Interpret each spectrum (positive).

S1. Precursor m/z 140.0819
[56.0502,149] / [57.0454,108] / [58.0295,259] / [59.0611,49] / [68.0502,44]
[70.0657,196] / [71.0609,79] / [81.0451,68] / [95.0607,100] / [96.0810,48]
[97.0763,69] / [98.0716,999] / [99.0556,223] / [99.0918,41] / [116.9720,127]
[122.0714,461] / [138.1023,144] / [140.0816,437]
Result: Ion C6H10N3O+, likely [M+H]+ of C6H9N3O; structure open. (p = 0.86). Elutes at 317 s.
Assigned peaks: 140.0816 C6H10N3O+ (precursor); 122.0714 C6H8N3+ (loss of H2O); 99.0556 C4H7N2O+ (loss of C2H3N); 98.0716 C4H8N3+ (loss of C2H2O); 97.0763 C5H9N2+ (loss of HNCO); 95.0607 C5H7N2+ (loss of CH3NO); 81.0451 C4H5N2+ (loss of C2H5NO); 71.0609 C3H7N2+ (loss of C3H3NO); 70.0657 C4H8N+ (loss of C2H2N2O); 68.0502 C4H6N+ (loss of C2H4N2O); 59.0611 C2H7N2+ (loss of C4H3NO); 58.0295 C2H4NO+ (loss of C4H6N2); 57.0454 C2H5N2+ (loss of C4H5NO); 56.0502 C3H6N+ (loss of C3H4N2O)

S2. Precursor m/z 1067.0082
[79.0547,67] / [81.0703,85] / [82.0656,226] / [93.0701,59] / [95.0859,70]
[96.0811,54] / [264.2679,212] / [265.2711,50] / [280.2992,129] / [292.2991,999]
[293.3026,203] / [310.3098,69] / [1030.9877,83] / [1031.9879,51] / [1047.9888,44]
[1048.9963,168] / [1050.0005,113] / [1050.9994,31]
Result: Composition C70H132NO5+; not identified further. Elutes at 322 s.

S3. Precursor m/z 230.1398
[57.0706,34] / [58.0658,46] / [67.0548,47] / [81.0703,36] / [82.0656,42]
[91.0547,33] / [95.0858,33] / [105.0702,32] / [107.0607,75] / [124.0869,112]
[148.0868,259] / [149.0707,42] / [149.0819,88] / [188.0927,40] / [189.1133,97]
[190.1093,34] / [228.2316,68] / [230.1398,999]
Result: Best ion formula, uncertain: C12H16N5+. A better scan would help confirm this. (p = 0.77). Elutes at 324 s.
Assigned peaks: 230.1398 C12H16N5+ (precursor); 190.1093 C9H12N5+ (loss of C3H4); 189.1133 C10H13N4+ (loss of C2H3N); 188.0927 C9H10N5+ (loss of C3H6); 149.0819 C7H9N4+ (loss of C5H7N); 149.0707 C6H7N5+•; 148.0868 C8H10N3+ (loss of C4H6N2); 124.0869 C6H10N3+; 107.0607 C6H7N2+; 105.0702 C8H9+; 95.0858 C7H11+; 91.0547 C7H7+; 82.0656 C5H8N+; 81.0703 C6H9+; 67.0548 C5H7+; 58.0658 C3H8N+; 57.0706 C4H9+

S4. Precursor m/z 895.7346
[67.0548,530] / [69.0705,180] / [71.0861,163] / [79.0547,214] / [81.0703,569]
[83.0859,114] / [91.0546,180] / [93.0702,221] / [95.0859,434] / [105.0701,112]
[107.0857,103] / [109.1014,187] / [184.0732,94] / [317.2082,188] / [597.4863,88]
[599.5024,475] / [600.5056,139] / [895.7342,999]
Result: Best ion formula, uncertain: C55H100NaO7+. Elutes at 324 s.
Assigned peaks: 895.7342 C55H100NaO7+ (precursor); 599.5024 C37H68NaO4+; 597.4863 C37H66NaO4+; 184.0732 C9H12O4+•; 109.1014 C8H13+; 107.0857 C8H11+; 105.0701 C8H9+; 95.0859 C7H11+; 93.0702 C7H9+; 91.0546 C7H7+; 83.0859 C6H11+; 81.0703 C6H9+; 79.0547 C6H7+; 71.0861 C5H11+; 69.0705 C5H9+; 67.0548 C5H7+

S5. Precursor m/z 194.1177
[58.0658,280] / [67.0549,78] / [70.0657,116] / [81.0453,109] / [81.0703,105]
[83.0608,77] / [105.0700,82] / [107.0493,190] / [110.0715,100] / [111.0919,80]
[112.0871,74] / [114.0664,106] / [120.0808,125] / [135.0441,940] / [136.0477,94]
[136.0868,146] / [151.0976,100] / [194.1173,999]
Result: Ion C11H16NO2+, likely [M+H]+ of C11H15NO2; structure open. (p = 0.74). Elutes at 325 s.
Assigned peaks: 194.1173 C11H16NO2+ (precursor); 135.0441 C8H7O2+ (loss of C3H9N); 120.0808 C8H10N+ (loss of C3H6O2); 107.0493 C7H7O+ (loss of C4H9NO); 105.0700 C8H9+ (loss of C3H7NO2); 81.0703 C6H9+; 70.0657 C4H8N+; 67.0549 C5H7+; 58.0658 C3H8N+

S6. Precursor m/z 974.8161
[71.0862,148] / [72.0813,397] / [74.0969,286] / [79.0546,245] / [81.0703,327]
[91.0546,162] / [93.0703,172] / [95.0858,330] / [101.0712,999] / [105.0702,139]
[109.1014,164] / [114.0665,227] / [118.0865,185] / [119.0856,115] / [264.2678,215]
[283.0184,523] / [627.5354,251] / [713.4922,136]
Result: Best ion formula, uncertain: C63H108NO6+. (p = 0.64). Elutes at 326 s.
Assigned peaks: 627.5354 C41H71O4+; 119.0856 C9H11+; 109.1014 C8H13+; 105.0702 C8H9+; 95.0858 C7H11+; 93.0703 C7H9+; 91.0546 C7H7+; 81.0703 C6H9+; 79.0546 C6H7+; 71.0862 C5H11+

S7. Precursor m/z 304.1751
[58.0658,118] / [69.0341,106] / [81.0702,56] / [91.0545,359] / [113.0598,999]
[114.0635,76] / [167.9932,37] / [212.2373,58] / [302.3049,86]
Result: [M+NH4]+ of C14H22O6, probably C=C(C)C(=O)OCCOCCOCCOC(=O)C(=C)C. (p = 0.73). Elutes at 326 s.
Structure candidates for C14H22O6 [M+NH4]+, most likely first: C=C(C)C(=O)OCCOCCOCCOC(=O)C(=C)C: 0.73; none of these: 0.27
Assigned peaks: 113.0598 C6H9O2+; 91.0545 C7H7+; 81.0702 C6H9+; 69.0341 C4H5O+

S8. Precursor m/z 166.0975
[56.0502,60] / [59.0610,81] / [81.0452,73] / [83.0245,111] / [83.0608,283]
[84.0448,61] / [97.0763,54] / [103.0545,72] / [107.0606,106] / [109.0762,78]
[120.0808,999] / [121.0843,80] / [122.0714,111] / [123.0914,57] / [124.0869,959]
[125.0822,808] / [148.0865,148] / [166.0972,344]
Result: Ion C8H12N3O+, likely [M+H]+ of C8H11N3O; structure open. Elutes at 327 s.

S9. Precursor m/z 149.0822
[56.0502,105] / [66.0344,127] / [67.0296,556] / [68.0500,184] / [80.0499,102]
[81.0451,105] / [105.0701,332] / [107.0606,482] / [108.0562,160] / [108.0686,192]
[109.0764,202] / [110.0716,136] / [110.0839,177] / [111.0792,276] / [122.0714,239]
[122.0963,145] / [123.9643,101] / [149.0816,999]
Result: Ion C7H9N4+, likely [M+H]+ of C7H8N4; structure open. (p = 0.82). Elutes at 327 s.
Structure candidates for C7H8N4 [M+H]+, most likely first: (4,6-Dimethylpyrimidin-2-yl)cyanamide, Cc1cc(C)nc(NC#N)n1: 0.06; 5,7-dimethyl-[1,2,4]triazolo[1,5-a]pyrimidine, Cc1cc(C)n2ncnc2n1: 0.05; (2,6-dimethylpyrimidin-4-yl)cyanamide, Cc1cc(NC#N)nc(C)n1: 0.04; none of these: 0.85
Assigned peaks: 149.0816 C7H9N4+ (precursor); 122.0714 C6H8N3+ (loss of HCN); 110.0716 C5H8N3+ (loss of C2HN); 109.0764 C6H9N2+ (loss of CN2); 108.0686 C6H8N2+•; 108.0562 C5H6N3+ (loss of C2H3N); 107.0606 C6H7N2+ (loss of CH2N2); 81.0451 C4H5N2+ (loss of C3H4N2); 80.0499 C5H6N+ (loss of C2H3N3); 68.0500 C4H6N+ (loss of C3H3N3); 67.0296 C3H3N2+ (loss of C4H6N2); 66.0344 C4H4N+ (loss of C3H5N3); 56.0502 C3H6N+ (loss of C4H3N3)

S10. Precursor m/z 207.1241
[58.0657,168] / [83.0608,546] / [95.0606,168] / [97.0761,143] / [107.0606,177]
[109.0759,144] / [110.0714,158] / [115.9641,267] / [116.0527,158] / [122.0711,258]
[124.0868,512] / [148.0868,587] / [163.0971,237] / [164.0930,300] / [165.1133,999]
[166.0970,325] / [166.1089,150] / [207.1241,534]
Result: Best ion formula, uncertain: C10H15N4O+. (p = 0.80). Elutes at 329 s.
Assigned peaks: 207.1241 C10H15N4O+ (precursor); 166.0970 C8H12N3O+ (loss of C2H3N); 165.1133 C8H13N4+ (loss of C2H2O); 148.0868 C8H10N3+ (loss of C2H5NO); 124.0868 C6H10N3+ (loss of C4H5NO); 122.0711 C6H8N3+ (loss of C4H7NO); 110.0714 C5H8N3+ (loss of C5H7NO); 109.0759 C6H9N2+ (loss of C4H6N2O); 107.0606 C6H7N2+; 97.0761 C5H9N2+; 95.0606 C5H7N2+; 83.0608 C4H7N2+; 58.0657 C3H8N+

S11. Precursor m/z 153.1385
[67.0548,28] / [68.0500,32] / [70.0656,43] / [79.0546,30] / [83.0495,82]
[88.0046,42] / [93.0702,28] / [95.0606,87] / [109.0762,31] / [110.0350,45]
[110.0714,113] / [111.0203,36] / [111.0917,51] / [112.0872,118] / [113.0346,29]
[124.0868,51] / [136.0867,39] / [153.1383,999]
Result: Composition C9H17N2+; not identified further. A better scan would help confirm this. Elutes at 331 s.

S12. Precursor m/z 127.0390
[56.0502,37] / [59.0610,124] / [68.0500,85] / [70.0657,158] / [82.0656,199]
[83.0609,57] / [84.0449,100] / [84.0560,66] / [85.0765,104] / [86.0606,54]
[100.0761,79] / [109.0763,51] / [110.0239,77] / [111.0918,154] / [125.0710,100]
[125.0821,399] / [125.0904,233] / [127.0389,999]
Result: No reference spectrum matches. Formula: undetermined. Elutes at 331 s.

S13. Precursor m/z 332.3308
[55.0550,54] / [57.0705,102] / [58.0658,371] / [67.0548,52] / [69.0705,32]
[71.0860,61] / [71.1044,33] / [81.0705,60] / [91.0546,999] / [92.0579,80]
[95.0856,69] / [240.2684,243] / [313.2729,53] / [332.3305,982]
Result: [M]+ of C23H42N; probably Benzyl-dimethyl-tetradecylammonium, CCCCCCCCCCCCCC[N+](C)(C)Cc1ccccc1 or a near isomer. (p = 0.72). Elutes at 332 s.
Structure candidates for C23H42N [M]+, most likely first: Benzyl-dimethyl-tetradecylammonium, CCCCCCCCCCCCCC[N+](C)(C)Cc1ccccc1: 0.72; none of these: 0.28
Assigned peaks: 332.3305 C23H42N+ (precursor); 240.2684 C16H34N+ (loss of C7H8); 95.0856 C7H11+; 91.0546 C7H7+; 81.0705 C6H9+; 71.0860 C5H11+; 67.0548 C5H7+; 58.0658 C3H8N+; 57.0705 C4H9+; 55.0550 C4H7+

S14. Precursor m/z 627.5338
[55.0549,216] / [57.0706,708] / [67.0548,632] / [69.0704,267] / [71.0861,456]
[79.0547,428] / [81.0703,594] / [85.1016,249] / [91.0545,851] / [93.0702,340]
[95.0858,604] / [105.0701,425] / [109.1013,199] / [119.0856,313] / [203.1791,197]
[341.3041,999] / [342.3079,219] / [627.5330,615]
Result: Best ion formula, uncertain: C41H71O4+. (p = 0.51). Elutes at 332 s.
Assigned peaks: 627.5330 C41H71O4+ (precursor); 203.1791 C15H23+; 119.0856 C9H11+; 109.1013 C8H13+; 105.0701 C8H9+; 95.0858 C7H11+; 93.0702 C7H9+; 91.0545 C7H7+; 85.1016 C6H13+; 81.0703 C6H9+; 79.0547 C6H7+; 71.0861 C5H11+; 69.0704 C5H9+; 67.0548 C5H7+; 57.0706 C4H9+; 55.0549 C4H7+

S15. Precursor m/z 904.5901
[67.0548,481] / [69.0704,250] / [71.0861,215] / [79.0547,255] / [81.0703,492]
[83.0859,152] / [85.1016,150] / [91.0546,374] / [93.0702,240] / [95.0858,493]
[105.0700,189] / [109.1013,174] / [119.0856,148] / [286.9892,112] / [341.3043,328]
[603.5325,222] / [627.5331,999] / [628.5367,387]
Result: Best ion formula, uncertain: C47H87NO13P+. (p = 0.80). Elutes at 332 s.
Assigned peaks: 119.0856 C9H11+; 109.1013 C8H13+; 105.0700 C8H9+; 95.0858 C7H11+; 93.0702 C7H9+; 91.0546 C7H7+; 85.1016 C6H13+; 83.0859 C6H11+; 81.0703 C6H9+; 79.0547 C6H7+; 71.0861 C5H11+; 69.0704 C5H9+; 67.0548 C5H7+

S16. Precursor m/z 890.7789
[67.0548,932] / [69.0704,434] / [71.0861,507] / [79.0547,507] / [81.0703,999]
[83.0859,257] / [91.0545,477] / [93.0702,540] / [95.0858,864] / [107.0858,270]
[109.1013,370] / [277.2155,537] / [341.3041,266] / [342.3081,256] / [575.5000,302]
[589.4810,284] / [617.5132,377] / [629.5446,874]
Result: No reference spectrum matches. Formula: undetermined. Small ions: 109.1013 C8H13+, 107.0858 C8H11+, 95.0858 C7H11+, 93.0702 C7H9+, 91.0545 C7H7+, 83.0859 C6H11+, 81.0703 C6H9+, 79.0547 C6H7+, 71.0861 C5H11+, 69.0704 C5H9+, 67.0548 C5H7+. Elutes at 332 s.

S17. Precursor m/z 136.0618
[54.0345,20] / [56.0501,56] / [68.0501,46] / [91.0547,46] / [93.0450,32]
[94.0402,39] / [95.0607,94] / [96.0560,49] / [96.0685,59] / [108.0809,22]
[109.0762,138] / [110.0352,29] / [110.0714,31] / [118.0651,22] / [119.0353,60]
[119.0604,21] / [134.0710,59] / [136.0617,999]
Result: Composition C5H6N5+; not identified further. Elutes at 332 s.

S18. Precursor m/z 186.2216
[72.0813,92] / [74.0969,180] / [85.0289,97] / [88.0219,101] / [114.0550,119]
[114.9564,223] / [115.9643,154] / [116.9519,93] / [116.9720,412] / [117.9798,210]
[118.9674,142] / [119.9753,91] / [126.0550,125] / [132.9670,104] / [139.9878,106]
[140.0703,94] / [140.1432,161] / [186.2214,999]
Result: Composition C12H28N+; not identified further. Possibly formed in the source. Much of the strong signal is not assigned to this ion. Elutes at 332 s.

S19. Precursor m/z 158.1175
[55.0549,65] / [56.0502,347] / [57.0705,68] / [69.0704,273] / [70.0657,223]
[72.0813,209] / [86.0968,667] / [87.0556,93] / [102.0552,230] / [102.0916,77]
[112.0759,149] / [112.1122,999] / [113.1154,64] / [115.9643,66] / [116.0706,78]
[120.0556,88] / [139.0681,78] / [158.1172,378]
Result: Ion C8H16NO2+, likely [M+H]+ of C8H15NO2; structure open. (p = 0.86). Elutes at 333 s.
Structure candidates for C8H15NO2 [M+H]+, most likely first: 2-(ethenylamino)-4-methylpentanoic acid, C=CNC(CC(C)C)C(=O)O: 0.13; 2-methyl-4-(2-methylpropyl)-1,3-oxazolidin-5-one, CC(C)CC1NC(C)OC1=O: 0.04; none of these: 0.83
Assigned peaks: 158.1172 C8H16NO2+ (precursor); 116.0706 C5H10NO2+ (loss of C3H6); 112.1122 C7H14N+ (loss of CH2O2); 112.0759 C6H10NO+ (loss of C2H6O); 102.0916 C5H12NO+ (loss of C3H4O); 102.0552 C4H8NO2+ (loss of C4H8); 86.0968 C5H12N+ (loss of C3H4O2); 72.0813 C4H10N+ (loss of C4H6O2); 70.0657 C4H8N+ (loss of C4H8O2); 69.0704 C5H9+ (loss of C3H7NO2); 57.0705 C4H9+; 56.0502 C3H6N+; 55.0549 C4H7+

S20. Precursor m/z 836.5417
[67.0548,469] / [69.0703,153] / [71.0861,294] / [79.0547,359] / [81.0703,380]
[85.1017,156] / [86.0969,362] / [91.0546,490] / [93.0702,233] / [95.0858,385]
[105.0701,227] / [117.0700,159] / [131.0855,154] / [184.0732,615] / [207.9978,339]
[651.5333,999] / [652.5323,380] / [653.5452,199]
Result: Composition C46H79NO10P+; not identified further. (p = 0.98). Elutes at 333 s.
Assigned peaks: 652.5323 C42H70NO4+; 184.0732 C5H15NO4P+; 131.0855 C10H11+; 117.0700 C9H9+; 105.0701 C8H9+; 95.0858 C7H11+; 93.0702 C7H9+; 91.0546 C7H7+; 86.0969 C5H12N+; 85.1017 C6H13+; 81.0703 C6H9+; 79.0547 C6H7+; 71.0861 C5H11+; 69.0703 C5H9+; 67.0548 C5H7+

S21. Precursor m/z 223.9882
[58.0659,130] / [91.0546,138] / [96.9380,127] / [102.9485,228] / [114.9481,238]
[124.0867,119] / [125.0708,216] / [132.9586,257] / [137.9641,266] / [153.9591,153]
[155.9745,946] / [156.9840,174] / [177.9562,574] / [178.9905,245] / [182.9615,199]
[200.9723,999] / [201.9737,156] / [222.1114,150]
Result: Reads as inorganic or metal-containing ion. (p = 0.80). Elutes at 333 s.

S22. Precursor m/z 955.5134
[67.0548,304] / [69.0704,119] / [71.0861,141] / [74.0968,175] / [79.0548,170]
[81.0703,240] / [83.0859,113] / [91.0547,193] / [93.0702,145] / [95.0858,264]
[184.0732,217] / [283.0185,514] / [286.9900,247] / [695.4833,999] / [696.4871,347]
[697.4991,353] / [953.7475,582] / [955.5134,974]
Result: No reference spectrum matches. Formula: undetermined. Small ions: 95.0858 C7H11+, 93.0702 C7H9+, 91.0547 C7H7+, 83.0859 C6H11+, 81.0703 C6H9+, 79.0548 C6H7+, 74.0968 C4H12N+, 71.0861 C5H11+, 69.0704 C5H9+, 67.0548 C5H7+. Elutes at 334 s.

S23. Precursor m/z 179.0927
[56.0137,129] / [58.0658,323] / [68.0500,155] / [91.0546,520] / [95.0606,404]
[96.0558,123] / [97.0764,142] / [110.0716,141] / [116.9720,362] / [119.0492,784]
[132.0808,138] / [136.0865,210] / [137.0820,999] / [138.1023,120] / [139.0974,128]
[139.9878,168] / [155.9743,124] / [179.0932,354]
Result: Best ion formula, uncertain: C8H11N4O+. (p = 0.76). Elutes at 334 s.
Assigned peaks: 179.0932 C8H11N4O+ (precursor); 137.0820 C6H9N4+ (loss of C2H2O); 136.0865 C7H10N3+ (loss of HNCO); 110.0716 C5H8N3+ (loss of C3H3NO); 97.0764 C5H9N2+ (loss of C3H2N2O); 96.0558 C4H6N3+ (loss of C4H5NO); 95.0606 C5H7N2+ (loss of C3H4N2O); 68.0500 C4H6N+; 58.0658 C3H8N+; 56.0137 C2H2NO+

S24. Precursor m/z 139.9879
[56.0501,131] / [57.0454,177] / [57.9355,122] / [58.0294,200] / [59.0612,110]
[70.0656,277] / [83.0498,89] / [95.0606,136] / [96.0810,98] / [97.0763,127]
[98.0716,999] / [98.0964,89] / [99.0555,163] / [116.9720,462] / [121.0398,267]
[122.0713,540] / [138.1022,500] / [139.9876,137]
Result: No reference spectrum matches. Formula: undetermined. Elutes at 335 s.

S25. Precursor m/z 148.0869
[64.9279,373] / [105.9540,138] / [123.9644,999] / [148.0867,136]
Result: Best ion formula, uncertain: C8H10N3+. Possibly formed in the source. Much of the strong signal is not assigned to this ion. Elutes at 335 s.

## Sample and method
Instrument: Q Exactive Plus
Preparation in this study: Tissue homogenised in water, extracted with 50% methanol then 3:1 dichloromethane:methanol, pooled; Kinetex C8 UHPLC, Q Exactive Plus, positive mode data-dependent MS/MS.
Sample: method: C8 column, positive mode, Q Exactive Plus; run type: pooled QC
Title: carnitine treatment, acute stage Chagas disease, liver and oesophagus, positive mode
